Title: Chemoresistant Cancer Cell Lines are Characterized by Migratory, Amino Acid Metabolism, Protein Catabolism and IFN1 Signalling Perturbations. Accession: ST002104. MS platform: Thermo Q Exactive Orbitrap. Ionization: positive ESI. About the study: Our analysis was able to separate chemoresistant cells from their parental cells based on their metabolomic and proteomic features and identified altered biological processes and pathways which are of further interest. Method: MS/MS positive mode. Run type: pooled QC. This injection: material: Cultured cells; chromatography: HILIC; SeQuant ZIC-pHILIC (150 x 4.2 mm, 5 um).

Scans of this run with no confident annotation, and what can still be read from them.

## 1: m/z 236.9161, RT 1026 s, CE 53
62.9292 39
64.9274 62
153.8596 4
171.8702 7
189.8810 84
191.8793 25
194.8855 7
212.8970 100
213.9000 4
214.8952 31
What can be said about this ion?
Reads as inorganic or metal-containing ion. Estimated probability 0.80.

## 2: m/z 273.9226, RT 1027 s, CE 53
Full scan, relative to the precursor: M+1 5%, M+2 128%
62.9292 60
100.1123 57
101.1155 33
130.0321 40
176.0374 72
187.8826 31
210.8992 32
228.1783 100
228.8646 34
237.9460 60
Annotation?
Reads as inorganic or metal-containing ion. Estimated probability 0.80.

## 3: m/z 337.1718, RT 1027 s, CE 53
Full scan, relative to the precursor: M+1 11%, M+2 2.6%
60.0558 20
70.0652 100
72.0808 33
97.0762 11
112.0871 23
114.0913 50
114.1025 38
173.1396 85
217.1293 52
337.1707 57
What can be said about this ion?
Fragment formulas: 217.1293 C8H17N4O3+, 173.1396 C7H17N4O+, 114.0913 C6H12NO+, 70.0652 C4H8N+. Best ion formula, uncertain: C12H25N4O7+. Estimated probability 0.64.

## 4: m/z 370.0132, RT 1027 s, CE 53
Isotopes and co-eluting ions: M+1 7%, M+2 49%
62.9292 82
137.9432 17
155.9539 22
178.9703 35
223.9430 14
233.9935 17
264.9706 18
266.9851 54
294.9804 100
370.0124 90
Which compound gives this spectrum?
Reads as inorganic or metal-containing ion. Estimated probability 0.80.

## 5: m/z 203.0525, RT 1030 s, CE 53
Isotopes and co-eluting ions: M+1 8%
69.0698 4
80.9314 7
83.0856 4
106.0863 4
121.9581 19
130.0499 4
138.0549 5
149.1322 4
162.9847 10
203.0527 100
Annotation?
Small ions: 138.0549 C7H8NO2+, 130.0499 C5H8NO3+.

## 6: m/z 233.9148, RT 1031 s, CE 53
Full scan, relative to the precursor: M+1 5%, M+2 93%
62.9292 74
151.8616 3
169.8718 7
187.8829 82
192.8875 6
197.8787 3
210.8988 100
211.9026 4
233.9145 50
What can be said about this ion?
Reads as inorganic or metal-containing ion. Estimated probability 0.80.

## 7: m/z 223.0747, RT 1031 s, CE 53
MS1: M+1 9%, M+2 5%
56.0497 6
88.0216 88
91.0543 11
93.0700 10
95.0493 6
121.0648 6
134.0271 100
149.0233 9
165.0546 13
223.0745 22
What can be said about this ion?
Assigned ions: 134.0271 C4H8NO2S+, 93.0700 C7H9+, 91.0543 C7H7+, 88.0216 C3H6NS+. [M+H]+ of C7H14N2O4S, probably Cystathionine, NC(CCSCC(N)C(=O)O)C(=O)O. Class: Carboxylic acids and derivatives. Estimated probability 0.79.
Candidates for C7H14N2O4S [M+H]+, with the chance of each: Cystathionine, NC(CCSCC(N)C(=O)O)C(=O)O (79%); not listed (21%)

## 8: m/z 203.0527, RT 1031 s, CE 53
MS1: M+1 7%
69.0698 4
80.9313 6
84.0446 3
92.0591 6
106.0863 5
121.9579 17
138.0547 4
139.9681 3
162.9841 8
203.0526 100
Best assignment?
Small ions: 138.0547 C7H8NO2+, 84.0446 C4H6NO+. Often a marker: 84.0446 (glutamate or glutamine fragment); isomers are possible.

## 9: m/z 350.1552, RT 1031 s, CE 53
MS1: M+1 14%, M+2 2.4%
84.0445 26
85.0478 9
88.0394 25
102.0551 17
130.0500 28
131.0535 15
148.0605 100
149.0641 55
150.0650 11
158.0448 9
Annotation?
Main product ions: 148.0605 C5H10NO4+, 130.0500 C5H8NO3+, 88.0394 C3H6NO2+, 84.0445 C4H6NO+. Likely formula C13H20N2O8 ([M+NH4]+, ion C13H24N3O8+). Estimated probability 0.81.

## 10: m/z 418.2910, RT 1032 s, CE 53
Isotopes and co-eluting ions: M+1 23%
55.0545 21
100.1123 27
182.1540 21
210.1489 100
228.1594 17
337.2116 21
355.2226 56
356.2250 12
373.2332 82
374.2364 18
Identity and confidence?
Mass differences fit C2H7N to 373.2332. Formula candidates: C20H40N3O6+, score 0.64. Top candidate: [M+H]+ of C20H39N3O6. Assuming C20H40N3O6+: main product ions: 373.2332 C18H33N2O6+, 355.2226 C18H31N2O5+, 210.1489 C12H20NO2+.

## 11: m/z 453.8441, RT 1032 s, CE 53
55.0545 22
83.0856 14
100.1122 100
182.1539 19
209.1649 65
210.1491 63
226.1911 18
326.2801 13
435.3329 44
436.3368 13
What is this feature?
Small ions: 100.1122 C6H14N+, 83.0856 C6H11+, 55.0545 C4H7+. The spectrum may be mixed.

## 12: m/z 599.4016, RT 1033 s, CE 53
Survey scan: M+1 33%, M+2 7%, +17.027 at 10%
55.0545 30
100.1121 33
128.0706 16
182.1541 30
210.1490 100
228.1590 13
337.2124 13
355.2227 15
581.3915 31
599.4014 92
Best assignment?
Mass differences fit H2O to 581.3915. Formula candidates: C30H55N4O8+, score 0.88. Top candidate: [M+H]+ of C30H54N4O8. Assuming C30H55N4O8+: peaks explained: 581.3915 C30H53N4O7+, 210.1490 C12H20NO2+, 182.1541 C11H20NO+, 128.0706 C6H10NO2+, 100.1121 C6H14N+, 55.0545 C4H7+.

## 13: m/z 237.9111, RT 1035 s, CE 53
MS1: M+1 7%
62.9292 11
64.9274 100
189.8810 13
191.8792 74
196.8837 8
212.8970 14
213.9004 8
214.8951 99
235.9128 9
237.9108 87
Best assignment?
Reads as inorganic or metal-containing ion. Estimated probability 0.80.

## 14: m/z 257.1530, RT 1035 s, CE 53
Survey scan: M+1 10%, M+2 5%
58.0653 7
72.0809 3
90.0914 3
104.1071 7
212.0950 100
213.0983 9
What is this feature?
Mass differences fit C2H7N to 212.0950. Small ions: 104.1071 C5H14NO+, 58.0653 C3H8N+.

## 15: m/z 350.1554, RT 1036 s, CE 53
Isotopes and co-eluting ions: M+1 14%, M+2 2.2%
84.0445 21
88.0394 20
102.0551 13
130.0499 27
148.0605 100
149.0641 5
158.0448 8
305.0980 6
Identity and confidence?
Assigned ions: 148.0605 C5H10NO4+, 130.0499 C5H8NO3+, 88.0394 C3H6NO2+, 84.0445 C4H6NO+. Likely formula C13H20N2O8 ([M+NH4]+, ion C13H24N3O8+). Estimated probability 0.85.

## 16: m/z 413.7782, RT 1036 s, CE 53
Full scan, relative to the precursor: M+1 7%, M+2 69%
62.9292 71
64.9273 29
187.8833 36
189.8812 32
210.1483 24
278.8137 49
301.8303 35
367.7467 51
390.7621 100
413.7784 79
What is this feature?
Reads as inorganic or metal-containing ion. Estimated probability 0.80.

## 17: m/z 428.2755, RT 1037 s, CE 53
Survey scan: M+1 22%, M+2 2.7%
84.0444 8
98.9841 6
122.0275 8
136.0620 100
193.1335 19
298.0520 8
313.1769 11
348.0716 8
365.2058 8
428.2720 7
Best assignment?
Small ions: 136.0620 C5H6N5+, 84.0444 C4H6NO+. Often a marker: 136.0620 (protonated adenine); isomers are possible.

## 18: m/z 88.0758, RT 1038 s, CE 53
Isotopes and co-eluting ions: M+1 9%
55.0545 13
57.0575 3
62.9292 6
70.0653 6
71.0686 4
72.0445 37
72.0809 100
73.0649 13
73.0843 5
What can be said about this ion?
Assigned ions: 72.0445 C3H6NO+, 70.0653 C4H8N+. Composition C4H10NO+; not identified further.

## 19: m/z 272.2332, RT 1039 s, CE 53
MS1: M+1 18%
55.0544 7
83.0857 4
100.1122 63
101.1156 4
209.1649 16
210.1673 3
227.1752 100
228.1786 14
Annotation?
Mass differences fit C2H7N to 227.1752. Formula candidates: C14H30N3O2+, score 0.89. Top candidate: [M+H]+ of C14H29N3O2. Assuming C14H30N3O2+: main product ions: 227.1752 C12H23N2O2+, 209.1649 C12H21N2O+, 100.1122 C6H14N+, 55.0544 C4H7+.

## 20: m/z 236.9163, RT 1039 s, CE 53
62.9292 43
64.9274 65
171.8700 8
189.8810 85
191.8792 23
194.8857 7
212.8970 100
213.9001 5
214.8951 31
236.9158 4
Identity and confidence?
Reads as inorganic or metal-containing ion. Estimated probability 0.80.

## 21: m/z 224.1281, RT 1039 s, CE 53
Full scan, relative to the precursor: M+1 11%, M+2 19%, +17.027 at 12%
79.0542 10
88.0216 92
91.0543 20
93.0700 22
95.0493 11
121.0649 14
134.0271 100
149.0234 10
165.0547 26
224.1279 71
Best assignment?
Mass differences fit C3H9N to 165.0547. Fragment formulas: 165.0547 C9H9O3+, 121.0649 C8H9O+, 93.0700 C7H9+, 91.0543 C7H7+. Best ion formula, uncertain: C12H18NO3+. Some main peaks are unassigned, so the spectrum may be mixed.

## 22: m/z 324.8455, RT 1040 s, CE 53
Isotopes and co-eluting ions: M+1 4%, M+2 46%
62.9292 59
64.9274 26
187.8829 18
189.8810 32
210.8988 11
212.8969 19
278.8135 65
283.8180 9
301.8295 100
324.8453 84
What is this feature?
Reads as inorganic or metal-containing ion. Estimated probability 0.80.

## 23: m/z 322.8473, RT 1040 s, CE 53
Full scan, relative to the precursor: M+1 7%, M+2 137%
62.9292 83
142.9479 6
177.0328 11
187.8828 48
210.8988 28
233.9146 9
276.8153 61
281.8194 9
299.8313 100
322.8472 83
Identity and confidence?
Reads as inorganic or metal-containing ion. Estimated probability 0.80.

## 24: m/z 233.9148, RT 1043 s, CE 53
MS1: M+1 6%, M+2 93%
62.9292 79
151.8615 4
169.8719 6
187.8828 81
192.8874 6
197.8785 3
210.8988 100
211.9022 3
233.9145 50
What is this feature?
Reads as inorganic or metal-containing ion. Estimated probability 0.80.

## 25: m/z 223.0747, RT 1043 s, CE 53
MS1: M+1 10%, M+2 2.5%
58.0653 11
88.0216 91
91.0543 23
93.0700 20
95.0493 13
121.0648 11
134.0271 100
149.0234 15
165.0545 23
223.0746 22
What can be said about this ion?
Peaks explained: 134.0271 C4H8NO2S+, 93.0700 C7H9+, 91.0543 C7H7+, 88.0216 C3H6NS+. [M+H]+ of C7H14N2O4S, probably Cystathionine, NC(CCSCC(N)C(=O)O)C(=O)O. Class: Carboxylic acids and derivatives. Estimated probability 0.78.
Candidates for C7H14N2O4S [M+H]+, with the chance of each: Cystathionine, NC(CCSCC(N)C(=O)O)C(=O)O (78%); not listed (22%)

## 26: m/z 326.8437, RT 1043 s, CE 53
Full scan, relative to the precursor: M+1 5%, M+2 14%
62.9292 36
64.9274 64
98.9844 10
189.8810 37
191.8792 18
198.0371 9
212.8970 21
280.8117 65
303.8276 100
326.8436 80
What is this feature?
Reads as inorganic or metal-containing ion. Estimated probability 0.80.

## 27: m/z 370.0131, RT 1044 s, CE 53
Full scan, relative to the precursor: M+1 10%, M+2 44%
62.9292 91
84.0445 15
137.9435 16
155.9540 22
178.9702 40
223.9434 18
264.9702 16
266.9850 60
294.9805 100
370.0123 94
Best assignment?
Reads as inorganic or metal-containing ion. Estimated probability 0.80.

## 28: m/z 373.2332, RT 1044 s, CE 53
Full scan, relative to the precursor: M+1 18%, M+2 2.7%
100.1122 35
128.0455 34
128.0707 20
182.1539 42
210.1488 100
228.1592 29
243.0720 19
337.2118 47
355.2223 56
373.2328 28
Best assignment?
Mass differences fit H2O to 355.2223, 2 H2O to 337.2118. [M+H]+ of C18H32N2O6, probably O=C(O)CCCCC(=O)NCCCCCCNC(=O)CCCCC(=O)O. Estimated probability 0.76.
Candidates for C18H32N2O6 [M+H]+, with the chance of each: O=C(O)CCCCC(=O)NCCCCCCNC(=O)CCCCC(=O)O (76%); not listed (24%)

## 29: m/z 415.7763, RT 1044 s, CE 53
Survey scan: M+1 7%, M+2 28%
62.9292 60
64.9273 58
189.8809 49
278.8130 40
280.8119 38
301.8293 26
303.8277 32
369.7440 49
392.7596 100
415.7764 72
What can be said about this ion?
Reads as inorganic or metal-containing ion. Estimated probability 0.80.

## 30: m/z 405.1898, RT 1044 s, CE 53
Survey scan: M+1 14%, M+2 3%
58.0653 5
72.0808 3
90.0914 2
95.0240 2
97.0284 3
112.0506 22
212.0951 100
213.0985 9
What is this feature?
Formula candidates: C16H30N4O6P+, score 0.55. Top candidate: [M+H]+ of C16H29N4O6P. Assuming C16H30N4O6P+: fragments: 112.0506 C4H6N3O+, 58.0653 C3H8N+.
